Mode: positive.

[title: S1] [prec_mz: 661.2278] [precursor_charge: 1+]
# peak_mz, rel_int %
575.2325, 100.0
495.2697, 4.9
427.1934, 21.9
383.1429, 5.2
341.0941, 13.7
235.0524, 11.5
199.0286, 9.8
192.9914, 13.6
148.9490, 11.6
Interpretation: Best ion formula, uncertain: C36H37O12+. A better scan would help confirm this. Observed at 16.4 min.

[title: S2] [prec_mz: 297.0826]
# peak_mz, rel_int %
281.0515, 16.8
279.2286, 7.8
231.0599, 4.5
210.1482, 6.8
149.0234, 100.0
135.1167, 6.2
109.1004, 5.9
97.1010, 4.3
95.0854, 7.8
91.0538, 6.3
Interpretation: Low-mass fragments fit 95.0854 C7H11+, 91.0538 C7H7+. No confident formula. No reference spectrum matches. Observed at 16.6 min.

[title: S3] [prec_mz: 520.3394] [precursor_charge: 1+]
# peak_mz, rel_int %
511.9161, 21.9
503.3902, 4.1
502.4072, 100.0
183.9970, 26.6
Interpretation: Ion formula C26H51NO7P+; adduct and structure open. A better scan would help confirm this. Some main peaks are unassigned, so the spectrum may be mixed. Observed at 16.7 min.

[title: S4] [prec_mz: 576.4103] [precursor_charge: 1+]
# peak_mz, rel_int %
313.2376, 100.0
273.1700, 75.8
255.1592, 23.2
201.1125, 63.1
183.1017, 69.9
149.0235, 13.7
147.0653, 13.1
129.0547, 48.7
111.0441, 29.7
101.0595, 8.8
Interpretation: Candidate ion formulas, none certain: C30H58NO9+ (score 0.67, explains 83%). If C30H58NO9+: fragments: 313.2376 C18H33O4+, 273.1700 C14H25O5+, 255.1592 C14H23O4+, 201.1125 C10H17O4+, 183.1017 C10H15O3+, 149.0235 C8H5O3+, 147.0653 C6H11O4+, 129.0547 C6H9O3+, 111.0441 C6H7O2+, 101.0595 C5H9O2+. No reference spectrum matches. Observed at 16.8 min.

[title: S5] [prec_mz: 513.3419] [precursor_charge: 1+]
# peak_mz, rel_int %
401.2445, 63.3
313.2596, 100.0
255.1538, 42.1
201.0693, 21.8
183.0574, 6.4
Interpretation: Best ion formula, uncertain: C28H49O8+. A better scan would help confirm this. Observed at 16.9 min.

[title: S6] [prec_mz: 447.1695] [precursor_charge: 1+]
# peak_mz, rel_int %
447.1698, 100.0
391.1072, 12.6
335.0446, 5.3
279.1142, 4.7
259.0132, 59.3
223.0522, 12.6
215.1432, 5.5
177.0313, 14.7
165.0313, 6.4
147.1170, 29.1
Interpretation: Losses from the precursor: C4H8 to 391.1072. Low-mass fragments fit 147.1170 C11H15+. Candidate ion formulas, none certain: C20H33O7P2+ (score 0.23, explains 100%). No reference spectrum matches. Observed at 17.0 min.

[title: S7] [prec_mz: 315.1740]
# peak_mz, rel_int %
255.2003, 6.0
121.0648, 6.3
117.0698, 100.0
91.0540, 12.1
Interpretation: Candidate ion formulas, none certain: C23H23O+ (score 0.77, explains 69%); C15H27N2O3S+ (score 0.23, explains 85%). If C23H23O+: fragments: 121.0648 C8H9O+, 117.0698 C9H9+, 91.0540 C7H7+. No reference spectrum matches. Observed at 17.2 min.

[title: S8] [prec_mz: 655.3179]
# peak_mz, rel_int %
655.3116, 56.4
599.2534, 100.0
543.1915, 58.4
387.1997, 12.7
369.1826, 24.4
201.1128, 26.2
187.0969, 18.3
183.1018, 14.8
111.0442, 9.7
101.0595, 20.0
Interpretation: Low-mass fragments fit 111.0442 C6H7O2+, 101.0595 C5H9O2+. No confident formula. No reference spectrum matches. Observed at 17.3 min.

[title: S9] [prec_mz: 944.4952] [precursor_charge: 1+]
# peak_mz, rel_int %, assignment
493.2579, 16.9, C30H37O6+
475.2492, 6.0, C30H35O5+
419.2209, 5.3, C27H31O4+
325.1800, 27.4, C21H25O3+
209.1173, 50.0, C12H17O3+
191.1068, 36.0, C12H15O2+
173.0960, 22.9, C12H13O+
135.0805, 100.0, C9H11O+
133.0650, 5.6, C9H9O+
107.0490, 10.0, C7H7O+
Interpretation: Likely formula C57H66O11 ([M+NH4]+, ion C57H70NO11+). Observed at 17.7 min.
Chance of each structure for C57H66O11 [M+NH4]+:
  CC(C)(c1ccc(OCC(O)CO)cc1)c1ccc(OCC(O)COc2ccc(C(C)(C)c3ccc(OCC(O)COc4ccc(C(C)(C)c5ccc(OCC6CO6)cc5)cc4)cc3)cc2)cc1 (in silico) (0.16)
  not listed (0.84)

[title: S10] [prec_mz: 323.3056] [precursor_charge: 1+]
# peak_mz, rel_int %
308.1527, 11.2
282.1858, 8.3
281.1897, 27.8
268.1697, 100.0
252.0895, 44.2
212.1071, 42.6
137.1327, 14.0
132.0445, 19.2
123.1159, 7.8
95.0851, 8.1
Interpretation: Best ion formula, uncertain: C20H39N2O+. A better scan would help confirm this. Some main peaks are unassigned, so the spectrum may be mixed. Observed at 18.4 min.

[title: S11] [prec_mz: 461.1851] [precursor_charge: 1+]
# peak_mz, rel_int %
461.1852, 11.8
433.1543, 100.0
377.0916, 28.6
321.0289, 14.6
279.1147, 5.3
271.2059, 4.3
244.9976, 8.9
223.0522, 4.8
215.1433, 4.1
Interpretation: Losses from the precursor: C2H4 to 433.1543. Candidate ion formulas, none certain: C21H35O7P2+ (score 0.43, explains 100%); C26H31NaO4P+ (score 0.10, explains 100%). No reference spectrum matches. Observed at 18.4 min.

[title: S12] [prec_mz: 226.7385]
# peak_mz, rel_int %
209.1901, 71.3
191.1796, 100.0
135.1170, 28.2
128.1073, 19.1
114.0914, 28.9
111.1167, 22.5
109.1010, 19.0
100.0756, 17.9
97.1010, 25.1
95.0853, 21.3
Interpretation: No confident formula. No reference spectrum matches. Observed at 18.9 min.

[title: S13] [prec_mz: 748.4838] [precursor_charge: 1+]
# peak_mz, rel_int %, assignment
401.2174, 17.1, C20H33O8+
313.2374, 100.0, C18H33O4+
273.1697, 53.2, C14H25O5+
255.1593, 57.8, C14H23O4+
201.1124, 93.9, C10H17O4+
183.1017, 91.5, C10H15O3+
147.0653, 13.8, C6H11O4+
129.0547, 50.8, C6H9O3+
111.0440, 40.3, C6H7O2+
101.0595, 11.0, C5H9O2+
Interpretation: Likely formula C38H66O13 ([M+NH4]+, ion C38H70NO13+). Observed at 19.0 min.

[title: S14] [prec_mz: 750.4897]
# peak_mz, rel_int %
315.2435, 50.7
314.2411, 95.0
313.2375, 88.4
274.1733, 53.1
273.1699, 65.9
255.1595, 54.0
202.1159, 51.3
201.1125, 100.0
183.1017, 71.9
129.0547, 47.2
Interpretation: Best ion formula, uncertain: C38H70NO13+. The selected precursor is its M+2 isotope peak. Observed at 19.0 min.

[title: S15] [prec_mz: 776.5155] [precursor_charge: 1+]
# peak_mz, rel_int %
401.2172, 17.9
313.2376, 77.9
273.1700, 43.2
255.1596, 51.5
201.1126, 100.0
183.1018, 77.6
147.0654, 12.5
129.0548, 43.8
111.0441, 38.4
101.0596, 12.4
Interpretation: Low-mass fragments fit 147.0654 C6H11O4+, 129.0548 C6H9O3+, 111.0441 C6H7O2+, 101.0596 C5H9O2+. No confident formula. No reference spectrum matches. Observed at 19.1 min.

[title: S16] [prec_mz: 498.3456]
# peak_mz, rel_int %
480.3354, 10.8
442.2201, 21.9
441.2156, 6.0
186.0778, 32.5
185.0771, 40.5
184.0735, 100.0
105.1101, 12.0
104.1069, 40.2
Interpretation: Best ion formula, uncertain: C24H51NO7P+. The selected precursor is its M+2 isotope peak. Observed at 19.2 min.

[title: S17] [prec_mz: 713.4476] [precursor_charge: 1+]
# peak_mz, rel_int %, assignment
401.2176, 4.6, C20H33O8+
313.2378, 35.5, C18H33O4+
255.1596, 51.0, C14H23O4+
201.1126, 67.9, C10H17O4+
183.1019, 100.0, C10H15O3+
147.0654, 10.4, C6H11O4+
129.0548, 60.4, C6H9O3+
111.0441, 57.8, C6H7O2+
101.0597, 17.0, C5H9O2+
Interpretation: Best ion formula, uncertain: C38H65O12+. Observed at 19.2 min.
Chance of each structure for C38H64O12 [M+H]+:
  O=C1CCCCCCCCCCCCC(=O)OCCCCOC(=O)CCCCC(=O)OCCCCOC(=O)CCCCC(=O)OCCCCO1 (in silico) (0.12)
  not listed (0.88)

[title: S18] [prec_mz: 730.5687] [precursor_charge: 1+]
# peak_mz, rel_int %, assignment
255.2325, 52.1, C16H31O2+
231.1973, 5.0, 
227.2006, 7.6, C14H27O2+
173.1537, 100.0, C10H21O2+
133.0860, 4.2, C6H13O3+
117.0910, 40.2, C6H13O2+
115.1116, 36.6, C7H15O+
115.0756, 4.5, C6H11O2+
Interpretation: Likely formula C37H76O12 ([M+NH4]+, ion C37H80NO12+). Likely class: Organooxygen compounds. Observed at 19.2 min.
Chance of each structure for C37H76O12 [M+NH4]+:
  CCCCOCC(C)OCC(C)OCC(C)OCC(C)OCC(C)OCC(C)OCC(C)OCC(C)OCC(C)OCC(C)OCC(C)O (0.38)
  CCCCOC(C)COC(C)COC(C)COC(C)COC(C)COC(C)COC(C)COC(C)COC(C)COC(C)COC(C)CO (0.13)
  CCCCOCCCOCCCOCCCOCCCOCCCOCCCOCCCOCCCOCCCOCCCOCCCO (0.03)
  not listed (0.46)

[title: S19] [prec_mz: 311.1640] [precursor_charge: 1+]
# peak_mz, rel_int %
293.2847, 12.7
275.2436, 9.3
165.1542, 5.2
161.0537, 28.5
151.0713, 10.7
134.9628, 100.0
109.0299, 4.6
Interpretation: Ion formula C20H23O3+; adduct and structure open. A better scan would help confirm this. Some main peaks are unassigned, so the spectrum may be mixed. Observed at 19.3 min.

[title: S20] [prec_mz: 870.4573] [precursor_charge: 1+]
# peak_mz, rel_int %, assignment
325.1796, 6.5, C21H25O3+
267.1378, 7.6, C18H19O2+
191.1067, 16.8, C12H15O2+
173.0960, 8.0, C12H13O+
135.0804, 100.0, C9H11O+
107.0490, 16.7, C7H7O+
Interpretation: Likely formula C54H60O9 ([M+NH4]+, ion C54H64NO9+). Observed at 19.5 min.
Chance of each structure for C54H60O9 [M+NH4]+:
  CC(C)(c1ccc(O)cc1)c1ccc(OCC(O)COc2ccc(C(C)(C)c3ccc(OCC(O)COc4ccc(C(C)(C)c5ccc(OCC6CO6)cc5)cc4)cc3)cc2)cc1 (in silico) (0.20)
  CC1(C)c2ccc(cc2)OCC(O)COc2ccc(cc2)C(C)(C)c2ccc(cc2)OCC(O)COc2ccc(cc2)C(C)(C)c2ccc(cc2)OCC(O)COc2ccc1cc2 (0.04)
  not listed (0.76)

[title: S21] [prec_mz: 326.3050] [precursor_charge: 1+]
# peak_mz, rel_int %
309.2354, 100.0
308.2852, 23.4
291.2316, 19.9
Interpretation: Best ion formula, uncertain: C20H40NO2+. Some main peaks are unassigned, so the spectrum may be mixed. Observed at 19.6 min.

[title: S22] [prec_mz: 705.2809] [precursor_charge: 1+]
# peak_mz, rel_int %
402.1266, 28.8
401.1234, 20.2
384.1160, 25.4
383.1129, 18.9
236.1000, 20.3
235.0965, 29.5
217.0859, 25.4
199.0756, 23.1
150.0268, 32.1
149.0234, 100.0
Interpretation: Candidate ion formulas, none certain: C41H41N2O9+ (score 0.08, explains 97%). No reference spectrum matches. Observed at 19.7 min.

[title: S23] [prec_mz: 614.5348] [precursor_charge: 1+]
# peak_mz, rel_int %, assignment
597.4992, 8.4, 
502.4386, 100.0, C33H58O3+•
501.5336, 8.4, 
475.4225, 27.5, 
460.4328, 10.7, 
415.2543, 14.0, 
140.0348, 4.4, 
Interpretation: Best ion formula, uncertain: C36H72NO6+. A better scan would help confirm this. Observed at 19.8 min.

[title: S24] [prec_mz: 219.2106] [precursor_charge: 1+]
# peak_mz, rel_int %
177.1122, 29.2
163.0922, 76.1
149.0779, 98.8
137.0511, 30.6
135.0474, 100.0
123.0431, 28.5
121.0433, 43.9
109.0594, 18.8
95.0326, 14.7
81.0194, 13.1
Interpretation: Ion formula C16H27+; adduct and structure open. A better scan would help confirm this. Some main peaks are unassigned, so the spectrum may be mixed. Observed at 19.8 min.

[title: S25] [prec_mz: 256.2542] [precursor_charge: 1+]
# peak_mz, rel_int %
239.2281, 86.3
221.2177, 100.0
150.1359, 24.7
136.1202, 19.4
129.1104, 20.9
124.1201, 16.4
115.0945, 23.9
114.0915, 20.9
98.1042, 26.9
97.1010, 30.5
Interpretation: Losses from the precursor: NH3 to 239.2281, H2O + NH3 to 221.2177. No confident formula. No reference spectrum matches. Observed at 19.8 min.

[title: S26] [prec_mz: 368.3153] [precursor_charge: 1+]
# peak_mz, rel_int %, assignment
368.3159, 47.6, C22H42NO3+ precursor
350.3058, 6.4, C22H40NO2+ (H2O lost)
307.2633, 20.4, C20H35O2+ (C2H7NO lost)
106.0861, 100.0, C4H12NO2+
Interpretation: Probably FA 18:2 amide of diethanolamine, C22H41NO3, as [M+H]+. Observed at 19.8 min.

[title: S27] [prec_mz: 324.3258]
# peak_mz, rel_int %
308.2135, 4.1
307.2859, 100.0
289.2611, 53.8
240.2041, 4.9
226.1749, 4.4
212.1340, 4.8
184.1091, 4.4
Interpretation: Best ion formula, uncertain: C21H42NO+. Observed at 20.3 min.

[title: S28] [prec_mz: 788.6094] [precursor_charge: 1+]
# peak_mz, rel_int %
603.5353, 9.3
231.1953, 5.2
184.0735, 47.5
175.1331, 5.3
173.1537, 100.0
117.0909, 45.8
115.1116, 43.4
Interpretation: Low-mass fragments fit 173.1537 C10H21O2+, 117.0909 C6H13O2+, 115.1116 C7H15O+. No confident formula. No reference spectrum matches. Observed at 20.3 min.

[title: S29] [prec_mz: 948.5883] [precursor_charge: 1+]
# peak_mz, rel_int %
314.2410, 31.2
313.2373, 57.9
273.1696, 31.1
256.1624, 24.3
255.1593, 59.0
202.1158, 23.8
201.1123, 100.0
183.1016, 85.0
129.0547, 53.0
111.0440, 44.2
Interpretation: Low-mass fragments fit 129.0547 C6H9O3+, 111.0440 C6H7O2+. No confident formula. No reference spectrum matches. Observed at 20.6 min.

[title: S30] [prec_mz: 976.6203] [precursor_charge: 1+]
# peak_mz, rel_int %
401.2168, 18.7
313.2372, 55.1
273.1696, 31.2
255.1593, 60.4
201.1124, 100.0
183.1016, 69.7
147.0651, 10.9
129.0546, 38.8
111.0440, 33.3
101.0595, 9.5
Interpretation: Low-mass fragments fit 129.0546 C6H9O3+, 111.0440 C6H7O2+, 101.0595 C5H9O2+. No confident formula. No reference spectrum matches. Observed at 20.7 min.

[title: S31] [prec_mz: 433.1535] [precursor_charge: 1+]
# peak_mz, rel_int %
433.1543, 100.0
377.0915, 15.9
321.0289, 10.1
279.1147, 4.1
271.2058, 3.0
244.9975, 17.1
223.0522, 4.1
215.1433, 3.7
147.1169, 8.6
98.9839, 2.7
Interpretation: Losses from the precursor: C4H8 to 377.0915. Low-mass fragments fit 147.1169 C11H15+. Candidate ion formulas, none certain: C24H27NaO4P+ (score 0.16, explains 95%). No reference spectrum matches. Observed at 20.9 min.

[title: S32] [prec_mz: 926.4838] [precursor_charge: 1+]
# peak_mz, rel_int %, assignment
475.2484, 12.5, C30H35O5+
419.2223, 9.8, C27H31O4+
325.1801, 22.8, C21H25O3+
323.1644, 9.0, C21H23O3+
191.1069, 100.0, C12H15O2+
173.0963, 25.8, C12H13O+
161.0963, 10.2, C11H13O+
135.0806, 91.4, C9H11O+
133.0650, 7.9, C9H9O+
107.0491, 9.7, C7H7O+
Interpretation: Tentatively CC(C)(c1ccc(OCC(O)COc2ccc(C(C)(C)c3ccc(OCC4CO4)cc3)cc2)cc1)c1ccc(OCC(O)COc2ccc(C(C)(C)c3ccc(OCC4CO4)cc3)cc2)cc1 (C57H64O10, [M+NH4]+). Likely class: Benzene and substituted derivatives. Observed at 20.9 min.
Chance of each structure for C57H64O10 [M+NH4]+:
  CC(C)(c1ccc(OCC(O)COc2ccc(C(C)(C)c3ccc(OCC4CO4)cc3)cc2)cc1)c1ccc(OCC(O)COc2ccc(C(C)(C)c3ccc(OCC4CO4)cc3)cc2)cc1 (0.65)
  not listed (0.35)

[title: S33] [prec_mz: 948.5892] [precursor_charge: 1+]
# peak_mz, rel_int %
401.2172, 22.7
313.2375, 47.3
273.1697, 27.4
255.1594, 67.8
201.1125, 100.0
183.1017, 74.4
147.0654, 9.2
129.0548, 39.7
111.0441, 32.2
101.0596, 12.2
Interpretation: Low-mass fragments fit 147.0654 C6H11O4+, 129.0548 C6H9O3+, 111.0441 C6H7O2+, 101.0596 C5H9O2+. No confident formula. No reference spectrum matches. Observed at 21.1 min.

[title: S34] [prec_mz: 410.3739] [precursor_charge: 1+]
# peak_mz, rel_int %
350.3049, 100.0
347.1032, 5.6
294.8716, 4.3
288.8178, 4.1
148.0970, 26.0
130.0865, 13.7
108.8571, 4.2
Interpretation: Low-mass fragments fit 148.0970 C6H14NO3+, 130.0865 C6H12NO2+. No confident formula. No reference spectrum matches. Observed at 21.1 min.

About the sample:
Source: Homo sapiens
Mass spectrometer: LTQ Orbitrap Velos
Treatment: icMERS-CoV infection
Time: 12 hours
Method: lipidomics, positive mode
Material: Calu-3 2B4 cells
Project: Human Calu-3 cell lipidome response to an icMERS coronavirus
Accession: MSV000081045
